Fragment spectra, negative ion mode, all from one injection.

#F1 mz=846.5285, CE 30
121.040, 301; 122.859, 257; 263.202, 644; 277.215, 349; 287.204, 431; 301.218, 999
Lipid PC 38:8 (C46H76NO8P, [M+HCOO]-); chains and positions are not fixed. This scan alone may not settle the call. Retention time: 6.4 min.
Peak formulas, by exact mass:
  263.202 C17H27O2-

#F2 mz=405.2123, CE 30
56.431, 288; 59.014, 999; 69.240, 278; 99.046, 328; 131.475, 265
Tentative composition C19H33O9-. The spectrum may be mixed. Retention time: 6.4 min.

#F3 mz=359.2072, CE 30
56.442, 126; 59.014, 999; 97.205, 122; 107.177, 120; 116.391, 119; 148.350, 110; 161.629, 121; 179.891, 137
Ion formula C18H31O7-; adduct and structure open. This scan alone may not settle the call. The spectrum may be mixed. Retention time: 6.4 min.
Peak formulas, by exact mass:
  59.014 C2H3O2-

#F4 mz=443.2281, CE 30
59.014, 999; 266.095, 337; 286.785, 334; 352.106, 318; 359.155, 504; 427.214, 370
Tentative composition C22H35O9-. Another ion of the same compound would help confirm this. Much of the strong signal is not assigned to this ion. The spectrum may be mixed. Retention time: 6.4 min.

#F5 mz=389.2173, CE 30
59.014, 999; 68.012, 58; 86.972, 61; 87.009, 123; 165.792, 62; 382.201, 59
Tentative composition C19H33O8-. The spectrum may be mixed. Retention time: 6.4 min.
Peak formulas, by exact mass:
  59.014 C2H3O2-
  87.009 C3H3O3-

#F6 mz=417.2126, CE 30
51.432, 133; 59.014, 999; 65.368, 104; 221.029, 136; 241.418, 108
Ion formula C20H33O9-; adduct and structure open. This scan alone may not settle the call. Retention time: 6.4 min.
Peak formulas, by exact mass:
  59.014 C2H3O2-

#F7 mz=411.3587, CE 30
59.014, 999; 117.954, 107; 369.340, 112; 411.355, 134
Tentative composition C24H47N2O3-. This scan alone may not settle the call. The spectrum may be mixed. Retention time: 6.4 min.
Peak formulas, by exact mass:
  59.014 C2H3O2-
  411.355 C24H47N2O3- (precursor)

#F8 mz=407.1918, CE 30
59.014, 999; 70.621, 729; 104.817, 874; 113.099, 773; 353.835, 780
Tentative composition C18H31O10-. Much of the strong signal is not assigned to this ion. Retention time: 6.4 min.

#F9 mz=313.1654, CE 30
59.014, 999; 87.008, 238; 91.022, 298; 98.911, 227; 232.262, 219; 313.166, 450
Tentative composition C16H25O6-. The spectrum may be mixed. Retention time: 6.4 min.
Peak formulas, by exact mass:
  59.014 C2H3O2-
  87.008 C3H3O3-
  313.166 C16H25O6- (precursor)

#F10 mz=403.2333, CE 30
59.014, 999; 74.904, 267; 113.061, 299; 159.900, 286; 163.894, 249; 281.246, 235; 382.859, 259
Tentative composition C20H35O8-. The spectrum may be mixed. Retention time: 6.4 min.
Peak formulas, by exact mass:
  59.014 C2H3O2-
  113.061 C6H9O2-

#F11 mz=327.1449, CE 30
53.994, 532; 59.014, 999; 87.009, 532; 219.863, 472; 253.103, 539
Tentative composition C16H23O7-. This scan alone may not settle the call. The spectrum may be mixed. Retention time: 6.4 min.

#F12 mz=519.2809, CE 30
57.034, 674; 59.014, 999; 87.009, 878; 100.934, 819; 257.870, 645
Tentative composition C25H43O11-. Another ion of the same compound would help confirm this. Retention time: 6.4 min.
Peak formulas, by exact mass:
  57.034 C3H5O-
  59.014 C2H3O2-
  87.009 C3H3O3-

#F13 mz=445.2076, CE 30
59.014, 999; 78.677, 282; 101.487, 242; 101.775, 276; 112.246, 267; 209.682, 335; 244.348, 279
Ion formula C21H33O10-; adduct and structure open. This scan alone may not settle the call. Much of the strong signal is not assigned to this ion. The spectrum may be mixed. Retention time: 6.4 min.

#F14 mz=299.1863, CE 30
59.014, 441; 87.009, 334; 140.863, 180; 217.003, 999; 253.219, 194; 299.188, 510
Unknown. The spectrum may be mixed. Retention time: 6.4 min.

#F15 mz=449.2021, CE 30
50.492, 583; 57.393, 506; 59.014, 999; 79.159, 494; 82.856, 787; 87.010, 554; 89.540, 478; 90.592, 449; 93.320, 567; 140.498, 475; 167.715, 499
Ion formula C20H33O11-; adduct and structure open. Much of the strong signal is not assigned to this ion. The spectrum may be mixed. Retention time: 6.4 min.

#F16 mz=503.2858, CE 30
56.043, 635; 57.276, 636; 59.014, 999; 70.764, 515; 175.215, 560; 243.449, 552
Tentative composition C25H43O10-. Another ion of the same compound would help confirm this. Much of the strong signal is not assigned to this ion. The spectrum may be mixed. Retention time: 6.4 min.

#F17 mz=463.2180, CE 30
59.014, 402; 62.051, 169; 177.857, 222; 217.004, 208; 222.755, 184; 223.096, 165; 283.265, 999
Tentative composition C21H35O11-. Another ion of the same compound would help confirm this. The spectrum may be mixed. Retention time: 6.4 min.
Peak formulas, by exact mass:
  59.014 C2H3O2-

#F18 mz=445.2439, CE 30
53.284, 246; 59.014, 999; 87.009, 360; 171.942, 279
Tentative composition C22H37O9-. Another ion of the same compound would help confirm this. The spectrum may be mixed. Retention time: 6.4 min.
Peak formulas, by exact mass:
  59.014 C2H3O2-
  87.009 C3H3O3-

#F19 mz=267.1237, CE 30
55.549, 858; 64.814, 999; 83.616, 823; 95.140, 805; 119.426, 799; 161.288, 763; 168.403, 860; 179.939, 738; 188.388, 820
Tentative composition C14H19O5-. Another ion of the same compound would help confirm this. The spectrum may be mixed. Retention time: 6.4 min.

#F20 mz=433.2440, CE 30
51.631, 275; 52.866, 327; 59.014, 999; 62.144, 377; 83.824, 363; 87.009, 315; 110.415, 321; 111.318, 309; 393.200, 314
Tentative composition C21H37O9-. This scan alone may not settle the call. Much of the strong signal is not assigned to this ion. The spectrum may be mixed. Retention time: 6.4 min.

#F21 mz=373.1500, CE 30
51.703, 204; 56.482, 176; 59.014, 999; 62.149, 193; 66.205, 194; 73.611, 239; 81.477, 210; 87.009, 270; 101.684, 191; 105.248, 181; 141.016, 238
Tentative composition C17H25O9-. Much of the strong signal is not assigned to this ion. The spectrum may be mixed. Retention time: 6.4 min.

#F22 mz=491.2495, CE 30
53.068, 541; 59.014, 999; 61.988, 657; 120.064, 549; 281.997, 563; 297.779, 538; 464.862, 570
Tentative composition C23H39O11-. Another ion of the same compound would help confirm this. Much of the strong signal is not assigned to this ion. Retention time: 6.4 min.

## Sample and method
Organism or sample type: Caenorhabditis elegans
MS platform: Thermo Orbitrap ID-X Tribrid
Preparation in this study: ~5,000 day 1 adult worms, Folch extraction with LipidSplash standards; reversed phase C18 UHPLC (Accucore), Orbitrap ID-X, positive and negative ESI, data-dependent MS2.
Material: whole worms (day 1 adults)
Genotype: osm-8(dr170) mutant
Method: negative mode lipidomics, C18
Time: day 1 adult
Medium: NGM plates with OP50, 51 mM NaCl
Study: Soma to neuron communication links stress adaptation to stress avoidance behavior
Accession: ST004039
